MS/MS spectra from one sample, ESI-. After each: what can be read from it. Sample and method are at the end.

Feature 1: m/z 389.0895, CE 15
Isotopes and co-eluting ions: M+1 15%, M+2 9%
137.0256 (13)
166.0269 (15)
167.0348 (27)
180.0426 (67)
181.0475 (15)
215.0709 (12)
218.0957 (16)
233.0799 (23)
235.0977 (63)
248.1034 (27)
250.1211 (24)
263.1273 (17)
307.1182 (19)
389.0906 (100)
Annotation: Ion C16H21O9S-, likely [M-H]- of C16H22O9S; structure open. Estimated probability 0.71. Retention 5.1 min.
Possible structures for C16H22O9S [M-H]- (probability): COc1c(O)c(C)c(CC=C(C)CCC(=O)O)c(OS(=O)(=O)O)c1OC, p=10%; not listed, p=90%
Peaks: m/z 137.0256 C7H5O3-; m/z 167.0348 C8H7O4-; m/z 215.0709 C13H11O3-; m/z 233.0799 C13H13O4-; m/z 235.0977 C13H15O4-; m/z 263.1273 C15H19O4-; m/z 307.1182 C16H19O6-; m/z 389.0906 C16H21O9S- precursor

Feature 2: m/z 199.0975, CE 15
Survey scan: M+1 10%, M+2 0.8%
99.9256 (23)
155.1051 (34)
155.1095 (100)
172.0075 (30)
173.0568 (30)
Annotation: Ion formula probably C10H15O4-. Retention 5.1 min.

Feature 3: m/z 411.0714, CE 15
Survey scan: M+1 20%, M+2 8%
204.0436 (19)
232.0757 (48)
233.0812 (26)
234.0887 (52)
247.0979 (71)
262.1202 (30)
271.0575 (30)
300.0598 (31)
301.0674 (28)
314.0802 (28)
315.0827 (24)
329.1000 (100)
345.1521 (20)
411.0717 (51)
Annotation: Ion formula probably C16H20NaO9S-. Another ion of the same compound would help confirm this. Estimated probability 0.72. Retention 5.1 min.
Peaks: m/z 247.0979 C14H15O4-; m/z 271.0575 C13H12NaO5-; m/z 301.0674 C14H14NaO6-; m/z 315.0827 C15H16NaO6-; m/z 329.1000 C16H18NaO6-; m/z 411.0717 C16H20NaO9S- precursor

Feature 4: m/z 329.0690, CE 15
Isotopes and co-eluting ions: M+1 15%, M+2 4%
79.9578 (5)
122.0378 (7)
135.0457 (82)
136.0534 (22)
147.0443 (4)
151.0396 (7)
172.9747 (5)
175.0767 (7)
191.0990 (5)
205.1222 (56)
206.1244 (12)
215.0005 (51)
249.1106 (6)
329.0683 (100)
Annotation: Ion C14H17O7S-, likely [M-H]- of C14H18O7S; structure open. Estimated probability 0.82. Retention 5.2 min.
Possible structures for C14H18O7S [M-H]- (probability): delta-CEHC sulfate, Cc1cc(OS(=O)(=O)O)cc2c1OC(C)(CCC(=O)O)CC2, p=47%; not listed, p=53%
Peaks: m/z 135.0457 C8H7O2-; m/z 147.0443 C9H7O2-; m/z 151.0396 C8H7O3-; m/z 172.9747 C2H5O7S-; m/z 175.0767 C11H11O2-; m/z 205.1222 C13H17O2-; m/z 215.0005 C8H7O5S-; m/z 329.0683 C14H17O7S- precursor

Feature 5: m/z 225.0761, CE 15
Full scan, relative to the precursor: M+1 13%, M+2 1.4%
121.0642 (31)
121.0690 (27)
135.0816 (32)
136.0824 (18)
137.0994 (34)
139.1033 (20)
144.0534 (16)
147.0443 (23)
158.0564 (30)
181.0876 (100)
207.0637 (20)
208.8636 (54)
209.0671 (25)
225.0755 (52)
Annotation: Ion formula probably C11H13O5-. Some main peaks are unassigned, so the spectrum may be mixed. Retention 5.2 min.

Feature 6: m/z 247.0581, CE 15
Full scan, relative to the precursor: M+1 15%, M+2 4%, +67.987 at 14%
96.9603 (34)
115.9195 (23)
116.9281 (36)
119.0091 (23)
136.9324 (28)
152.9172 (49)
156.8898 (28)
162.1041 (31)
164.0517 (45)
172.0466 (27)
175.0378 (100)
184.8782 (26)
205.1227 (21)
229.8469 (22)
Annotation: Ion formula probably C11H12NaO5-. Another ion of the same compound would help confirm this. Some main peaks are unassigned, so the spectrum may be mixed. Retention 5.2 min.

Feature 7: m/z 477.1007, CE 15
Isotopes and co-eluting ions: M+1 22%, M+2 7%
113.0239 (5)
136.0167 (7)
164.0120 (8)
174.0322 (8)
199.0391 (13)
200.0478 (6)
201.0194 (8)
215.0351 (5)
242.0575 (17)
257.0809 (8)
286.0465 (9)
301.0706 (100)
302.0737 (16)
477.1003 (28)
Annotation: Ion C22H21O12-, likely [M-H]- of C22H22O12; structure open. A better scan would help confirm this. Estimated probability 0.87. Retention 5.3 min.
Peaks: m/z 113.0239 C5H5O3-; m/z 199.0391 C12H7O3-; m/z 215.0351 C12H7O4-; m/z 257.0809 C15H13O4-; m/z 301.0706 C16H13O6-; m/z 477.1003 C22H21O12- precursor

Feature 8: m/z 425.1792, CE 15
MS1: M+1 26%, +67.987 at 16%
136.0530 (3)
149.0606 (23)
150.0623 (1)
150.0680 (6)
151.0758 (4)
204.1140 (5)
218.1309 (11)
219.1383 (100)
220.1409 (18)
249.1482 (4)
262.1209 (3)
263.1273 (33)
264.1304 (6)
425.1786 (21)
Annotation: Ion formula probably C21H29O9-. A better scan would help confirm this. Estimated probability 0.85. Retention 5.3 min.
Peaks: m/z 149.0606 C9H9O2-; m/z 151.0758 C9H11O2-; m/z 219.1383 C14H19O2-; m/z 263.1273 C15H19O4-; m/z 425.1786 C21H29O9- precursor

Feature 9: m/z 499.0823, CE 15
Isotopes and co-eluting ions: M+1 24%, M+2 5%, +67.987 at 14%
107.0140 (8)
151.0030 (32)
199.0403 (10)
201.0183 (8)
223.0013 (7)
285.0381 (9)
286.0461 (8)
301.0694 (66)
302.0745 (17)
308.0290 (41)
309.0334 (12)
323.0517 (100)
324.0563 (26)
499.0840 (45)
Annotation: Ion C22H20NaO12-, likely [M+Na-2H]- of C22H22O12; structure open. Another ion of the same compound would help confirm this. Estimated probability 0.75. Retention 5.3 min.
Peaks: m/z 199.0403 C12H7O3-; m/z 323.0517 C16H12NaO6-; m/z 499.0840 C22H20NaO12- precursor

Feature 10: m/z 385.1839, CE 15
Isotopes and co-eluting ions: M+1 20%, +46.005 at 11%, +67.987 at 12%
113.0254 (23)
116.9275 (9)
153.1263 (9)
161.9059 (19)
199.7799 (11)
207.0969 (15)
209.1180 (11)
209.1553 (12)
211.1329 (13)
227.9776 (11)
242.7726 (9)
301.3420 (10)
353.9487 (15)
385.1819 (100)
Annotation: Ion formula probably C17H28F3O6-. Another ion of the same compound would help confirm this. Retention 5.5 min.

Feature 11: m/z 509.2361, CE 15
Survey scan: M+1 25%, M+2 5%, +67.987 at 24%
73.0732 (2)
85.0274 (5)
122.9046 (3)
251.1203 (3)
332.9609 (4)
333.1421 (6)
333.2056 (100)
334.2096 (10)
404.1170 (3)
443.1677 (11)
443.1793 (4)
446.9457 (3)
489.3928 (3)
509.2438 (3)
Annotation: Tentative formulas, best first: C21H37N2O12- (score 0.09, explains 63%). Losses from the precursor: C6H8O6 to 333.2056. Retention 5.5 min.

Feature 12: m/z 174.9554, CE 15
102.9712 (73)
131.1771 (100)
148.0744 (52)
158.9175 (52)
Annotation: Ion formula probably CH5O6P2-. A better scan would help confirm this. Some main peaks are unassigned, so the spectrum may be mixed. The spectrum may be mixed. Retention 5.6 min.

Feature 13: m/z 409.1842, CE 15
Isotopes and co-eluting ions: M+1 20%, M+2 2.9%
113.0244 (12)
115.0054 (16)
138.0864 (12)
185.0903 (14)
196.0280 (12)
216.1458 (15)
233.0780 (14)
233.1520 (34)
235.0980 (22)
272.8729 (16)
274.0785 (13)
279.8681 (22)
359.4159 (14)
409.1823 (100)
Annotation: Ion formula probably C21H29O8-. A better scan would help confirm this. Some main peaks are unassigned, so the spectrum may be mixed. Retention 5.6 min.

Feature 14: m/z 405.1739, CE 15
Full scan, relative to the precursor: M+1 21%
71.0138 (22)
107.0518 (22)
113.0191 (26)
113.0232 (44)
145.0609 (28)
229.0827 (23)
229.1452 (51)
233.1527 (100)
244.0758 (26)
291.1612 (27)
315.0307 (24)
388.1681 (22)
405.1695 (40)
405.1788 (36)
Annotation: Unassigned. Retention 5.6 min.

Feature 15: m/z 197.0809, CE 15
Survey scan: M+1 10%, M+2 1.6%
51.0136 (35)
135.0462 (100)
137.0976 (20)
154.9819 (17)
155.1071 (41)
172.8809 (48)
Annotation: Ion formula probably C10H13O4-. Some main peaks are unassigned, so the spectrum may be mixed. Retention 5.6 min.

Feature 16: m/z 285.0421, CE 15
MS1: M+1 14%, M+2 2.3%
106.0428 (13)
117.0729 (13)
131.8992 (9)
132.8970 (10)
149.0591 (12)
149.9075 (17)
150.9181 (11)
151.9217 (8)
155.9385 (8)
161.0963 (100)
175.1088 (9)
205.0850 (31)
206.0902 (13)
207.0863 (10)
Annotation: Ion C12H13O6S-, likely [M-H]- of C12H14O6S; structure open. A better scan would help confirm this. Estimated probability 0.89. Retention 5.6 min.
Possible structures for C12H14O6S [M-H]- (probability): CC(C)=CCc1cc(C(=O)O)ccc1OS(=O)(=O)O (in silico), p=14%; not listed, p=86%
Peaks: m/z 161.0963 C11H13O-; m/z 205.0850 C12H13O3-

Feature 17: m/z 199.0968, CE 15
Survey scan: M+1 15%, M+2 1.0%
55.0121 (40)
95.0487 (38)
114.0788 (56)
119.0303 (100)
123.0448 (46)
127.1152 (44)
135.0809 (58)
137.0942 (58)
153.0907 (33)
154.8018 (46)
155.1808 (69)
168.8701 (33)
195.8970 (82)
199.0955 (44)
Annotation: Ion formula probably C10H15O4-. Some main peaks are unassigned, so the spectrum may be mixed. Retention 5.7 min.

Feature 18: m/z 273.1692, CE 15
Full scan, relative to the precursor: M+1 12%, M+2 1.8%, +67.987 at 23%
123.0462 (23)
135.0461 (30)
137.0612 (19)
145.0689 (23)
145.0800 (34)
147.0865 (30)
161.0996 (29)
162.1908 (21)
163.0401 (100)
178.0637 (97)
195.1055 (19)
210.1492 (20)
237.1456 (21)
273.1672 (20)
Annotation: Composition C14H25O5-; not identified further. A better scan would help confirm this. Some main peaks are unassigned, so the spectrum may be mixed. Retention 5.7 min.

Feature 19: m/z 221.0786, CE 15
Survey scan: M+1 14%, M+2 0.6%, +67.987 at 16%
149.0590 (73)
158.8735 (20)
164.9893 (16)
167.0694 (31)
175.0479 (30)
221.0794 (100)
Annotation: Ion C10H14NaO4-, likely [M+Na-2H]- of C10H16O4; structure open. Another ion of the same compound would help confirm this. Estimated probability 0.74. Retention 5.7 min.
Peaks: m/z 149.0590 C7H10NaO2-; m/z 167.0694 C7H12NaO3-; m/z 221.0794 C10H14NaO4- precursor

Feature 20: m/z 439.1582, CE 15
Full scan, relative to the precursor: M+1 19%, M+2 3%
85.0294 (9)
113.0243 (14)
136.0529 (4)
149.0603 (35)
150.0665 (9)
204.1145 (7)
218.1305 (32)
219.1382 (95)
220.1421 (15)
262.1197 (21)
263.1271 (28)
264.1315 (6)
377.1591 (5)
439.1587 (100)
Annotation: Tentatively gamma-CEHC glucuronide, Cc1c(OC2OC(C(=O)O)C(O)C(O)C2O)cc2c(c1C)OC(C)(CCC(=O)O)CC2 or a related isomer (C21H28O10, [M-H]-). A better scan would help confirm this. Estimated probability 0.50. Retention 5.7 min.
Possible structures for C21H28O10 [M-H]- (probability): gamma-CEHC glucuronide, Cc1c(OC2OC(C(=O)O)C(O)C(O)C2O)cc2c(c1C)OC(C)(CCC(=O)O)CC2, p=40%; not listed, p=60%
Peaks: m/z 85.0294 C4H5O2-; m/z 113.0243 C5H5O3-; m/z 149.0603 C9H9O2-; m/z 219.1382 C14H19O2-; m/z 263.1271 C15H19O4-; m/z 377.1591 C20H25O7-; m/z 439.1587 C21H27O10- precursor

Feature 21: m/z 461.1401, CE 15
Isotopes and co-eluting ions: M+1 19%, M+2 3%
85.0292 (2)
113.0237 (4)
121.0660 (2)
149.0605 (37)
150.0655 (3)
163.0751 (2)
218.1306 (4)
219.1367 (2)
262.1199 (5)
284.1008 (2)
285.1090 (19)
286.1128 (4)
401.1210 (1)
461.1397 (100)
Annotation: Tentatively gamma-CEHC glucuronide, Cc1c(OC2OC(C(=O)O)C(O)C(O)C2O)cc2c(c1C)OC(C)(CCC(=O)O)CC2 or a related isomer (C21H28O10, [M+Na-2H]-). Another ion of the same compound would help confirm this. Estimated probability 0.50. Retention 5.8 min.
Peaks: m/z 85.0292 C4H5O2-; m/z 113.0237 C5H5O3-; m/z 121.0660 C8H9O-; m/z 149.0605 C9H9O2-; m/z 219.1367 C12H20NaO2-; m/z 285.1090 C15H18NaO4-; m/z 461.1397 C21H26NaO10- precursor

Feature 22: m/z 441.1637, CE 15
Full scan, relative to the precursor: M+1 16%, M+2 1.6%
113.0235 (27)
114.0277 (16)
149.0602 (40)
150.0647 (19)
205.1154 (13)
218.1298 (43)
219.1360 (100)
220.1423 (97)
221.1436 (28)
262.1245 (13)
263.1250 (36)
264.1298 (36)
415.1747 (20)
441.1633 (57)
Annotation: Unassigned. Retention 5.8 min.

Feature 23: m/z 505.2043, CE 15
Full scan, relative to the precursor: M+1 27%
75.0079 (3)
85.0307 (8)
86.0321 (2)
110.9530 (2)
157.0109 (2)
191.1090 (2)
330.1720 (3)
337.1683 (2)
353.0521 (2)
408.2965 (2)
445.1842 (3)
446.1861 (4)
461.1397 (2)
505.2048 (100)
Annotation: Ion formula probably C26H33O10-. A better scan would help confirm this. Retention 5.8 min.

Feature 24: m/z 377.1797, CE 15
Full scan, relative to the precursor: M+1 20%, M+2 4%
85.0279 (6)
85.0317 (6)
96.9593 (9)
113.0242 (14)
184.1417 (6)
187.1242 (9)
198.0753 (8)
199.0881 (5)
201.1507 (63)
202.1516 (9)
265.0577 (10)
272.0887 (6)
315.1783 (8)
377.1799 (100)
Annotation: Ion formula probably C17H29O9-. A better scan would help confirm this. Estimated probability 0.75. Retention 5.8 min.
Peaks: m/z 113.0242 C5H5O3-; m/z 201.1507 C11H21O3-; m/z 265.0577 C9H13O9-; m/z 315.1783 C16H27O6-; m/z 377.1799 C17H29O9- precursor

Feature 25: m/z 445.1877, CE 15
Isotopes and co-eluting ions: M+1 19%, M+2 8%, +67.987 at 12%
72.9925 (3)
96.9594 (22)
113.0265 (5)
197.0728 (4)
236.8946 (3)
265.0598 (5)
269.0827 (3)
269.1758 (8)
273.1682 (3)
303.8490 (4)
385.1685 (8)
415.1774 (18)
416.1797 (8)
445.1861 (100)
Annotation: Losses from the precursor: CH2O to 415.1774, C2H4O2 to 385.1685. Retention 5.8 min.

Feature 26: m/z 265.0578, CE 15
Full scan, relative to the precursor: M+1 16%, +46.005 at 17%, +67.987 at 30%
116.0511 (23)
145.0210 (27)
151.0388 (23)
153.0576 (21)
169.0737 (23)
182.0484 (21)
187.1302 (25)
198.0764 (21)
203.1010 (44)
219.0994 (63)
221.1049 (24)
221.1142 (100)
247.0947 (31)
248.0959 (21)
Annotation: Ion formula probably C13H10N2NaO3-. Another ion of the same compound would help confirm this. Some main peaks are unassigned, so the spectrum may be mixed. Retention 5.8 min.

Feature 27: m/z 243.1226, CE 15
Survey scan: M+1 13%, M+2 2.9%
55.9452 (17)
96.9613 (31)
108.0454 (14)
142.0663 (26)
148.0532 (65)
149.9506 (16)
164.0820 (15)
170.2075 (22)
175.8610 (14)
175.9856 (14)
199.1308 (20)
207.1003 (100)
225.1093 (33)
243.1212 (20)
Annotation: Composition C12H19O5-; not identified further. A better scan would help confirm this. Retention 5.9 min.

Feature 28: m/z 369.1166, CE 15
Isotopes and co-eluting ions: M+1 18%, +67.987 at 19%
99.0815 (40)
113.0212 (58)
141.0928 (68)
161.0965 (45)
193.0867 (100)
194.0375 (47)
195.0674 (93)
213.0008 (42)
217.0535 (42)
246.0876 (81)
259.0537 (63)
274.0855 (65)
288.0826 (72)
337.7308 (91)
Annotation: Ion formula probably C17H21O9-. A better scan would help confirm this. Some main peaks are unassigned, so the spectrum may be mixed. Retention 5.9 min.

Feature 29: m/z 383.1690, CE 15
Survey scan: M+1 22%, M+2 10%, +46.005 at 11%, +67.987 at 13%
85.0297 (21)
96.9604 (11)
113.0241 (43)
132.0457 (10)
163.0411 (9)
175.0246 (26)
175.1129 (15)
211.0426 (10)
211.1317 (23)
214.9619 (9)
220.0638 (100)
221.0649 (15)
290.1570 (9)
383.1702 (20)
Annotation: Ion formula probably C19H27O8-. A better scan would help confirm this. Retention 5.9 min.

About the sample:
Instrument: Waters SYNAPT G2-S
